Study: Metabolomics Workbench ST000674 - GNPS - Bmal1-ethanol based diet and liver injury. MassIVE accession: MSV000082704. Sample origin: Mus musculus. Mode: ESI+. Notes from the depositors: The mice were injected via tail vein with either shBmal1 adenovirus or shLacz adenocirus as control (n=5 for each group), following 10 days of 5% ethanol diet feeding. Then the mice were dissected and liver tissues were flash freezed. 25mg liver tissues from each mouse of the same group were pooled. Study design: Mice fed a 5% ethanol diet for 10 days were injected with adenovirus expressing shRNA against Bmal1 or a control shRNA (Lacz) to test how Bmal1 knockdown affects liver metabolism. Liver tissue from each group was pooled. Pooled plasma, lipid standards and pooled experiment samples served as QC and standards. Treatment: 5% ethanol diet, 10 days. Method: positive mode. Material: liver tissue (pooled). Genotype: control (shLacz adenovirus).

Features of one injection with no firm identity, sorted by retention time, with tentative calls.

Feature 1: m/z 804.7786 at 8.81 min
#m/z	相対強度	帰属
184.073	15.8	C9H12O4+•
185.076	3.1
186.078	1.4
264.269	8.7	C18H34N+
292.300	9.2	C20H38N+
573.488	1.2
575.506	2.1
601.516	2.1
621.482	1.9
756.760	2.6
768.759	10.1	C52H98NO2+
786.769	100.0	C52H100NO3+
787.643	1.4
804.778	32.5	precursor
Interpretation: Ion C52H102NO4+, likely [M+H]+ of C52H101NO4; structure open. (p = 0.79)

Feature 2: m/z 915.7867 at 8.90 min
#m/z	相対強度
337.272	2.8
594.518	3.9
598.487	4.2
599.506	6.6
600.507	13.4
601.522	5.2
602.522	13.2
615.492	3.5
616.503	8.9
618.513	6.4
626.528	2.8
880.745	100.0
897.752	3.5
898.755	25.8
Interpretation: Ion formula probably C57H104NO7+. What was isolated is the M+1 isotope of that ion. (p = 0.75)

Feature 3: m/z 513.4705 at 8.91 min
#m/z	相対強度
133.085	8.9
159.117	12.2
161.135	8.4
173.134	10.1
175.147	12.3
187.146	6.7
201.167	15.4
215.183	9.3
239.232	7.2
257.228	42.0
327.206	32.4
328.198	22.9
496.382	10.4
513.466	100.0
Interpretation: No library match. No formula scored well. Small ions: 159.117 C12H15+.
